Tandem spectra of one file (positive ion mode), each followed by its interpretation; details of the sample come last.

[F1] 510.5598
+++ [above 25% of base peak]: 272.2943 [C17H38NO+]; 338.3968; 356.3620
++ [5-25%]: 282.3185; 339.3688; 340.4051; 454.5077
+ [below 5%]: 300.3193
-> Best ion formula, uncertain: C34H72NO+. It comes off at 4331 s.

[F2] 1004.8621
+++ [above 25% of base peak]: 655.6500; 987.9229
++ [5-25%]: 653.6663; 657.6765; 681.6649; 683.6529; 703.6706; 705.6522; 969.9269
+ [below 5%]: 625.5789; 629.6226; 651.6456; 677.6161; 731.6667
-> Best ion formula, uncertain: C65H114NO6+. It comes off at 4333 s.

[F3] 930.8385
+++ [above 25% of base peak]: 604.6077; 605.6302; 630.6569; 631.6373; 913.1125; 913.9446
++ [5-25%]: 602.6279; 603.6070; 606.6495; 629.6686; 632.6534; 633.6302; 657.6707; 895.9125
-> Best ion formula, uncertain: C59H110NO6+. What was isolated is the M+2 isotope of that ion. It comes off at 4335 s.

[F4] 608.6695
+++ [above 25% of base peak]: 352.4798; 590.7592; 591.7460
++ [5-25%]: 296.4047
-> Likely inorganic or metal-containing ion. A better scan would help confirm this. It comes off at 4345 s.

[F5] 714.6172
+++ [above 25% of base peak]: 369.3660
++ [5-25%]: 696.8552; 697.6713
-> Best ion formula, uncertain: C49H80NO2+. A better scan would help confirm this. Much of the strong signal is not assigned to this ion. It comes off at 4345 s.

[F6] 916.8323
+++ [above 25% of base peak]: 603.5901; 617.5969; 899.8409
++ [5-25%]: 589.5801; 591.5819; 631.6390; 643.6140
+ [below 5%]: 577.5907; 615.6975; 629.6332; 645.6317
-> Best ion formula, uncertain: C58H110NO6+. It comes off at 4346 s.

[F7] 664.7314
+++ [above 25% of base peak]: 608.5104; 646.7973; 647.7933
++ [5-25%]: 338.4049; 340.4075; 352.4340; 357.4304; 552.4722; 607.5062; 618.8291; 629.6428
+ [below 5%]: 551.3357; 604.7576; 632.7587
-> Likely inorganic or metal-containing ion. It comes off at 4346 s.

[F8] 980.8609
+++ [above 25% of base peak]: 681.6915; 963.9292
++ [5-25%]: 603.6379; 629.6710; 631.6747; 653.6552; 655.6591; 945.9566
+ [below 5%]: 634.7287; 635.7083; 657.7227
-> Best ion formula, uncertain: C63H114NO6+. Much of the strong signal is not assigned to this ion. It comes off at 4347 s.

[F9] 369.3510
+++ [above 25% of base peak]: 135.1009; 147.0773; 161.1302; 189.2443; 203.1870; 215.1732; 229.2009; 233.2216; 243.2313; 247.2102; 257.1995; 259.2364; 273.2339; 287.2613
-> Ion formula C27H45+; adduct and structure open. A better scan would help confirm this. Much of the strong signal is not assigned to this ion. It comes off at 4347 s.

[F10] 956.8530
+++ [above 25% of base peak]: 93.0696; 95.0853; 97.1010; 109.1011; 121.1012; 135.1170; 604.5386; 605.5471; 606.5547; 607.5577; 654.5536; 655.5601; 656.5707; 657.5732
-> Best ion formula, uncertain: C61H112NO6+. What was isolated is the M+2 isotope of that ion. It comes off at 4350 s.

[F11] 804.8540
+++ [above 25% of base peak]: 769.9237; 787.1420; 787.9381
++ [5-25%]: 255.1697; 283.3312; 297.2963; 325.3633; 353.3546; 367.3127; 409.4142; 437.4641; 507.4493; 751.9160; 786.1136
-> Best ion formula, uncertain: C54H110NO2+. A better scan would help confirm this. Much of the strong signal is not assigned to this ion. It comes off at 4351 s.

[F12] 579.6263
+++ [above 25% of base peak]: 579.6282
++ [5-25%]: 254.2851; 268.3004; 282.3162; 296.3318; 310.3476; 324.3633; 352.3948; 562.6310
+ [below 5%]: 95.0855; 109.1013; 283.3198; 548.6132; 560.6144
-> Best ion formula, uncertain: C39H80NO+. What was isolated is the M+1 isotope of that ion. It comes off at 4351 s.

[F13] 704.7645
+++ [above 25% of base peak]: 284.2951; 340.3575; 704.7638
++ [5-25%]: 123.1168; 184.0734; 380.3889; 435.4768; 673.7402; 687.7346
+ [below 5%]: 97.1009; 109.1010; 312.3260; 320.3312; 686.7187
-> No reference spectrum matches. Candidate ion formulas, none certain: C48H98NO+, score 0.61. Assuming C48H98NO+: assigned ions: 380.3889 C25H50NO+, 340.3575 C22H46NO+, 320.3312 C22H42N+, 312.3260 C20H42NO+, 284.2951 C18H38NO+, 123.1168 C9H15+, 109.1010 C8H13+, 97.1009 C7H13+. It comes off at 4354 s.

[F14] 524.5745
+++ [above 25% of base peak]: 282.3156 [C19H40N+]; 524.5770 [C35H74NO+ precursor]
++ [5-25%]: 352.3942 [C24H50N+ loss of C11H24O]; 394.4411 [C27H56N+ loss of C8H18O]; 436.4876 [C30H62N+ loss of C5H12O]
+ [below 5%]: 268.3001 [C18H38N+]; 272.2951; 286.3103 [C18H40NO+]; 296.3313
-> Likely formula C35H74NO ([M]+, ion C35H74NO+). Likely class: Organonitrogen compounds. It comes off at 4359 s.

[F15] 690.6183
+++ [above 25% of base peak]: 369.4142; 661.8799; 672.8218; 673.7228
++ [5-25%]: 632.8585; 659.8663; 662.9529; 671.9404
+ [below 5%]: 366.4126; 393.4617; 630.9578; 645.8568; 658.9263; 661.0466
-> Best ion formula, uncertain: C47H80NO2+. A better scan would help confirm this. It comes off at 4365 s.

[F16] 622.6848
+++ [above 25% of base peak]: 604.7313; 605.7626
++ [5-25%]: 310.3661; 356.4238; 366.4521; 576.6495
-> Best ion formula, uncertain: C42H88NO+. A better scan would help confirm this. It comes off at 4369 s.

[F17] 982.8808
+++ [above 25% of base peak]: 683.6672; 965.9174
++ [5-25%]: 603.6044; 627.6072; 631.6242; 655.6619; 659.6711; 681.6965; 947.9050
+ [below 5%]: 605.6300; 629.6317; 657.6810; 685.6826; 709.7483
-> Best ion formula, uncertain: C63H116NO6+. Much of the strong signal is not assigned to this ion. It comes off at 4376 s.

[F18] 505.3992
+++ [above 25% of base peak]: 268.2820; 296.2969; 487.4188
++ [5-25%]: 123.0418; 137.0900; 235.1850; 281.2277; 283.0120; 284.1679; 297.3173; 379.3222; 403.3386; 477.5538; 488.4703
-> Best ion formula, uncertain: C30H53N2O4+. A better scan would help confirm this. It comes off at 4378 s.

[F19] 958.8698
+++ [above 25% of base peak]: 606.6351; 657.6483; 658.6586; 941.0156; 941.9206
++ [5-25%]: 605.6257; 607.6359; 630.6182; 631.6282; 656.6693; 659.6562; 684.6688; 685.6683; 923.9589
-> Best ion formula, uncertain: C61H114NO6+. What was isolated is the M+2 isotope of that ion. It comes off at 4378 s.

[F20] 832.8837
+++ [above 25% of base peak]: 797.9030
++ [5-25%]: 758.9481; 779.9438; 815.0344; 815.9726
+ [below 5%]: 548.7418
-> Best ion formula, uncertain: C56H114NO2+. A better scan would help confirm this. Much of the strong signal is not assigned to this ion. It comes off at 4381 s.

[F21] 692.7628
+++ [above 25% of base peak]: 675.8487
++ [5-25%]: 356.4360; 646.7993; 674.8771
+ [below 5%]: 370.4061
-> Likely inorganic or metal-containing ion. It comes off at 4382 s.

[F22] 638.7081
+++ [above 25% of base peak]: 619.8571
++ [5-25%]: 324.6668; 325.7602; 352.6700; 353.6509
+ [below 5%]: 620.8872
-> Likely inorganic or metal-containing ion. It comes off at 4387 s.

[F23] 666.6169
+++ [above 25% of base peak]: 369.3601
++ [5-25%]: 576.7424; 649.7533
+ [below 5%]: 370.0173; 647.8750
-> Best ion formula, uncertain: C45H80NO2+. Likely class: Steroids and steroid derivatives. A better scan would help confirm this. It comes off at 4394 s.

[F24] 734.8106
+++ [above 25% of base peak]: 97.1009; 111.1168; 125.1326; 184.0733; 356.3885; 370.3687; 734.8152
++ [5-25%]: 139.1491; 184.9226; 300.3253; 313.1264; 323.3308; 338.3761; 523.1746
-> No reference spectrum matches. No confident formula. Fragments with one fitting formula: 125.1326 C9H17+, 111.1168 C8H15+, 97.1009 C7H13+. It comes off at 4395 s.

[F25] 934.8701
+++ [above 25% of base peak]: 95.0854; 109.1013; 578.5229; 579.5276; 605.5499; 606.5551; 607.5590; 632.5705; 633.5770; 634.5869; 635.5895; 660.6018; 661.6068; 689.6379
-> Best ion formula, uncertain: C59H114NO6+. What was isolated is the M+2 isotope of that ion. It comes off at 4401 s.

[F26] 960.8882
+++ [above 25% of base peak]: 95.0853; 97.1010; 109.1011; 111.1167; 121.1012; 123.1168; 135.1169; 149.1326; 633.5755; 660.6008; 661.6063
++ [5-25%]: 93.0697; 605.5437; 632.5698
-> Best ion formula, uncertain: C61H116NO6+. It comes off at 4403 s.

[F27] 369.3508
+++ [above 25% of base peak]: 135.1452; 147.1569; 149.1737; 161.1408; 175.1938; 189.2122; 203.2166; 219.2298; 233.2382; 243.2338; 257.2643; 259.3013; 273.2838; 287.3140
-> Ion formula C27H45+; adduct and structure open. A better scan would help confirm this. Much of the strong signal is not assigned to this ion. It comes off at 4406 s.

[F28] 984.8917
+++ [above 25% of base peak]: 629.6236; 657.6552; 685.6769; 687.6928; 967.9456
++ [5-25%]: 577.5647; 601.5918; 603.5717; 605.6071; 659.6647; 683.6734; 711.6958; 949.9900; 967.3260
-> Best ion formula, uncertain: C63H118NO6+. It comes off at 4408 s.

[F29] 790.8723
+++ [above 25% of base peak]: 790.8752 [C54H112NO+ precursor]
++ [5-25%]: 534.5985 [C37H76N+]
+ [below 5%]: 506.5670 [C35H72N+]; 520.5821 [C36H74N+]; 535.6012; 538.5931 [C36H76NO+]; 562.6302 [C39H80N+]; 772.8654 [C54H110N+ loss of H2O]; 773.8694
-> Tentatively N,N-dioctadecyloctadecan-1-amine oxide, CCCCCCCCCCCCCCCCCC[N+]([O-])(CCCCCCCCCCCCCCCCCC)CCCCCCCCCCCCCCCCCC or a related isomer (C54H111NO, [M+H]+). It comes off at 4410 s.
Candidates for C54H111NO [M+H]+, with the chance of each: N,N-dioctadecyloctadecan-1-amine oxide, CCCCCCCCCCCCCCCCCC[N+]([O-])(CCCCCCCCCCCCCCCCCC)CCCCCCCCCCCCCCCCCC 0.60 | none of these 0.40

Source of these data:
Organism or sample type: Homo sapiens
Instrument: LTQ Orbitrap Velos
Extract: MPLEx chloroform phase (lipids)
Method: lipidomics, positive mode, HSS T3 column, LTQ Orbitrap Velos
Treatment: icMERS-CoV infection
Material: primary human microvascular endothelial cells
Time: 36 h
Project: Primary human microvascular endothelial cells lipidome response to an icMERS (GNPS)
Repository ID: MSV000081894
